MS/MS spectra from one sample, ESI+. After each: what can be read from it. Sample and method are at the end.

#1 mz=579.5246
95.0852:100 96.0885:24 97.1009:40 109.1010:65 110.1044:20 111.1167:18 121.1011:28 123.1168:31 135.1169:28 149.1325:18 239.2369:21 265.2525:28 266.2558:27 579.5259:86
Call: Low-mass fragments fit 149.1325 C11H17+, 135.1169 C10H15+, 123.1168 C9H15+, 121.1011 C9H13+, 111.1167 C8H15+, 109.1010 C8H13+, 97.1009 C7H13+, 95.0852 C7H11+. Tentative formulas, best first: C39H67N2O+ 0.18. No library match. tR 49.7 min.

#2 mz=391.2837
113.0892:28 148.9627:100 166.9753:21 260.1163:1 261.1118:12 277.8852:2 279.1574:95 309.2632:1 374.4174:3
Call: Best ion formula, uncertain: C24H39O4+. A better scan would help confirm this. Some main peaks are unassigned, so the spectrum may be mixed. tR 49.4 min.

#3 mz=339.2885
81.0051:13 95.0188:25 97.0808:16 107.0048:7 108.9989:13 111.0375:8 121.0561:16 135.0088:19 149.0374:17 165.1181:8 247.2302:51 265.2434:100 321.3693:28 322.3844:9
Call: The ion is C21H39O3+. A better scan would help confirm this. Some main peaks are unassigned, so the spectrum may be mixed. tR 48.9 min.

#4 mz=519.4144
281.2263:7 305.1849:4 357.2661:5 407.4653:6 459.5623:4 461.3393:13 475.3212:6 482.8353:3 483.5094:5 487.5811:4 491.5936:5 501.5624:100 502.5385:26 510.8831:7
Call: Best ion formula, uncertain: C31H55N2O4+. A better scan would help confirm this. tR 49.4 min.

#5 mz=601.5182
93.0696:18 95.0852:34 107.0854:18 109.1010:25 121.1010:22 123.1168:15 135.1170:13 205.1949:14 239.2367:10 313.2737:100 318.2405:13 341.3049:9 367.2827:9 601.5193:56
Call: Best ion formula, uncertain: C39H69O4+. tR 48.5 min.
Fragment ions: 601.5193 = precursor; 341.3049 = C21H41O3+; 313.2737 = C19H37O3+; 239.2367 = C16H31O+; 205.1949 = C15H25+; 135.1170 = C10H15+; 123.1168 = C9H15+; 121.1010 = C9H13+; 109.1010 = C8H13+; 107.0854 = C8H11+; 95.0852 = C7H11+; 93.0696 = C7H9+

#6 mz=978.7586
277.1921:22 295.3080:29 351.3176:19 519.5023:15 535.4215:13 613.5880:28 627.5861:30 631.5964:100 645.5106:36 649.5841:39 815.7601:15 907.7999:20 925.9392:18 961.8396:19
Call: Best ion formula, uncertain: C57H104NO11+. A better scan would help confirm this. tR 49.5 min.

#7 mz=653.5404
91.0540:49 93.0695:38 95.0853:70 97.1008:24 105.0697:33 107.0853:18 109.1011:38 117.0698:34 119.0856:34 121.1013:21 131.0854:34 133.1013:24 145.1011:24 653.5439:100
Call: Low-mass fragments fit 145.1011 C11H13+, 133.1013 C10H13+, 131.0854 C10H11+, 121.1013 C9H13+, 119.0856 C9H11+, 117.0698 C9H9+, 109.1011 C8H13+, 107.0853 C8H11+, 105.0697 C8H9+, 97.1008 C7H13+, 95.0853 C7H11+, 93.0695 C7H9+, 91.0540 C7H7+. Commonly read as 91.0540 (benzyl or tropylium), though other structures fit. Formula: undetermined. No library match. tR 49.4 min.

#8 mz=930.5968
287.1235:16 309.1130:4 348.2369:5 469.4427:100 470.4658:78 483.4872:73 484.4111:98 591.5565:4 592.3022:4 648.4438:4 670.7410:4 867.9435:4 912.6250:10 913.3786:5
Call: Best ion formula, uncertain: C49H87NO13P+. What was isolated is the M+2 isotope of that ion. tR 49.5 min.

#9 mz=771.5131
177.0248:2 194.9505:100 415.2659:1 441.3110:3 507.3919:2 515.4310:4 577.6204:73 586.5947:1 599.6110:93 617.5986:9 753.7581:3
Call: Best ion formula, uncertain: C42H76O10P+. A better scan would help confirm this. Some main peaks are unassigned, so the spectrum may be mixed. tR 49.7 min.

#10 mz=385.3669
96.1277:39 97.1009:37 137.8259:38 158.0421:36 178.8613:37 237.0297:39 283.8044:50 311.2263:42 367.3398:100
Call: Best ion formula, uncertain: C24H49O3+. Another ion of the same compound would help confirm this. tR 49.2 min.

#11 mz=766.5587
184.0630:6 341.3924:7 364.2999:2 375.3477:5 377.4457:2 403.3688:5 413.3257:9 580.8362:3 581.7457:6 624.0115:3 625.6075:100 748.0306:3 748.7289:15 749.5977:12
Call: Best ion formula, uncertain: C40H81NO10P+. Some main peaks are unassigned, so the spectrum may be mixed. tR 49.6 min.

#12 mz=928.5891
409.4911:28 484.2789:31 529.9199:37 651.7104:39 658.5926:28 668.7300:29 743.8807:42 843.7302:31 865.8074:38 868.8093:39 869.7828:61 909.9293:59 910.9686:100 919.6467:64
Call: Best ion formula, uncertain: C49H87NO13P+. A better scan would help confirm this. Some main peaks are unassigned, so the spectrum may be mixed. tR 49.1 min.

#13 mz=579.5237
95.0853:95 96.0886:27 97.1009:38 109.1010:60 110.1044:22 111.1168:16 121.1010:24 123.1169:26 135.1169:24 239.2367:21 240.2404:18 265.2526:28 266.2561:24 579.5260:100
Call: Low-mass fragments fit 135.1169 C10H15+, 123.1169 C9H15+, 121.1010 C9H13+, 111.1168 C8H15+, 109.1010 C8H13+, 97.1009 C7H13+, 95.0853 C7H11+. Tentative formulas, best first: C39H67N2O+ 0.14. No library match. tR 48.5 min.

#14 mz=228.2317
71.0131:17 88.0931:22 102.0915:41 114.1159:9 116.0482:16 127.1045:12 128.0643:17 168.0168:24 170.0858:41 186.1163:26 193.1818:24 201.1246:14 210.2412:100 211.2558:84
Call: Low-mass fragments fit 102.0915 C5H12NO+. Formula: undetermined. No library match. tR 48.6 min.

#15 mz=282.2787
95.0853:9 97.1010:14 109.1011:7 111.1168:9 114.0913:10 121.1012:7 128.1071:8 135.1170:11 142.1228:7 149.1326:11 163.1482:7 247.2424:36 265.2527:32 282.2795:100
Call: A weak lead: FA 18:1 amide, C18H35NO, [M+H]+. tR 49.3 min.
Fragment ions: 282.2795 = precursor; 265.2527 = C18H33O+; 247.2424 = C18H31+; 149.1326 = C11H17+; 142.1228 = C8H16NO+; 135.1170 = C10H15+; 128.1071 = C7H14NO+; 121.1012 = C9H13+; 114.0913 = C6H12NO+; 111.1168 = C8H15+; 109.1011 = C8H13+; 97.1010 = C7H13+; 95.0853 = C7H11+

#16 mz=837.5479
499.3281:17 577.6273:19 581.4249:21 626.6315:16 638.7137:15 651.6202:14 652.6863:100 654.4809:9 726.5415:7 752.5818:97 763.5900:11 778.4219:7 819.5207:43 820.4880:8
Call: Best ion formula, uncertain: C43H82O13P+. Another ion of the same compound would help confirm this. Some main peaks are unassigned, so the spectrum may be mixed. tR 48.4 min.

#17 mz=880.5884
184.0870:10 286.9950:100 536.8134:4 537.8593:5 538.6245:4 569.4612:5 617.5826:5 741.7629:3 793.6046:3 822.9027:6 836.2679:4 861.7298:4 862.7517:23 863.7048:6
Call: Probably PI 36:2, C45H83O13P, as [M+NH4]+. Another ion of the same compound would help confirm this. tR 49.3 min.
Fragment ions: 286.9950 = C10H8O8P+

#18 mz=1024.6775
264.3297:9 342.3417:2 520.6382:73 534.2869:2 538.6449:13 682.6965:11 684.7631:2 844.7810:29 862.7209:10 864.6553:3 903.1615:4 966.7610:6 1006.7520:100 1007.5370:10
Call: Best ion formula, uncertain: C52H98NO18+. A better scan would help confirm this. Some main peaks are unassigned, so the spectrum may be mixed. tR 49.1 min.

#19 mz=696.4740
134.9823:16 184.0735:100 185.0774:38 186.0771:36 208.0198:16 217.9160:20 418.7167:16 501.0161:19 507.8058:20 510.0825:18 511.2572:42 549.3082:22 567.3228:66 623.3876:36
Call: Best ion formula, uncertain: C42H67NO5P+. A better scan would help confirm this. tR 48.9 min.

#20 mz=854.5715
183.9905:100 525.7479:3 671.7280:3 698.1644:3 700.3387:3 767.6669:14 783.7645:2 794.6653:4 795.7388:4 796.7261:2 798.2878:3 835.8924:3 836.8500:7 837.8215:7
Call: Best ion formula, uncertain: C43H85NO13P+. A better scan would help confirm this. tR 49.4 min.

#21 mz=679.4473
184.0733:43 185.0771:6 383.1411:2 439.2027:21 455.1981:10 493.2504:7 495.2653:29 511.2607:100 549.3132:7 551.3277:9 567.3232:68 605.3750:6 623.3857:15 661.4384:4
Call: Mass differences fit C4H8 to 623.3857. Tentative formulas, best first: C44H59N2O4+ 0.39. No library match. tR 48.8 min.

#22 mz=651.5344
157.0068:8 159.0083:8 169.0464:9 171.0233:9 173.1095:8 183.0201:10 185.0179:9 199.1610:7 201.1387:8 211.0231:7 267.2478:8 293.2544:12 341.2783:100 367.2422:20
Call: The ion is C43H71O4+. A better scan would help confirm this. Some main peaks are unassigned, so the spectrum may be mixed. tR 49.1 min.

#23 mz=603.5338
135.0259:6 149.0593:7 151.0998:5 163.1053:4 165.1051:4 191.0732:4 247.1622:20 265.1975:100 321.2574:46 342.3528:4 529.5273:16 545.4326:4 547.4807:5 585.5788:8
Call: The ion is C39H71O4+. A better scan would help confirm this. tR 49.1 min.

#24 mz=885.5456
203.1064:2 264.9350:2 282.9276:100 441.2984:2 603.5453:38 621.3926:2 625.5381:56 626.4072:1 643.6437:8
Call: The ion is C45H83NaO13P+. A better scan would help confirm this. Some main peaks are unassigned, so the spectrum may be mixed. tR 49.6 min.

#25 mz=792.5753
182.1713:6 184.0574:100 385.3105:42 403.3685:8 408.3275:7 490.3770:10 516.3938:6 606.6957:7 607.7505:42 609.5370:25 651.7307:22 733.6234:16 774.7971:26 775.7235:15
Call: Best ion formula, uncertain: C42H83NO10P+. A better scan would help confirm this. tR 48.7 min.
Fragment ions: 609.5370 = C38H74O3P+; 408.3275 = C28H42NO+; 385.3105 = C26H41O2+

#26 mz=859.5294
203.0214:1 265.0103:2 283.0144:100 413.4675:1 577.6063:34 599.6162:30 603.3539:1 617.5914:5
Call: Best ion formula, uncertain: C43H81NaO13P+. tR 48.4 min.

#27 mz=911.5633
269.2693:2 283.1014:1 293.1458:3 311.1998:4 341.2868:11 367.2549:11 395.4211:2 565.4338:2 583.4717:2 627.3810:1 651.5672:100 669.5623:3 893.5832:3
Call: Probably PI 38:3, C47H85O13P, as [M+Na]+. A better scan would help confirm this. tR 49.2 min.

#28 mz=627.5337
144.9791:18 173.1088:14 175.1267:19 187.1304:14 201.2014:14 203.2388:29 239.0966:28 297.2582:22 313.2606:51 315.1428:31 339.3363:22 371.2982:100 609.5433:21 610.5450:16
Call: Best ion formula, uncertain: C41H71O4+. tR 48.5 min.

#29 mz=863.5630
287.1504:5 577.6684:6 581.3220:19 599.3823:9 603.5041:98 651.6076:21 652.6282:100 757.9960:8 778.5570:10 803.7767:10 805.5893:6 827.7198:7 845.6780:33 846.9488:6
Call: Best ion formula, uncertain: C45H84O13P+. A better scan would help confirm this. Some main peaks are unassigned, so the spectrum may be mixed. tR 49.4 min.

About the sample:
Source: Homo sapiens
Mass spectrometer: LTQ Orbitrap Velos
This injection: time: 7 hours; material: Calu-3 2B4 cells; treatment: MERS-CoV delta35 mutant infection; method: lipidomics, positive mode
Project: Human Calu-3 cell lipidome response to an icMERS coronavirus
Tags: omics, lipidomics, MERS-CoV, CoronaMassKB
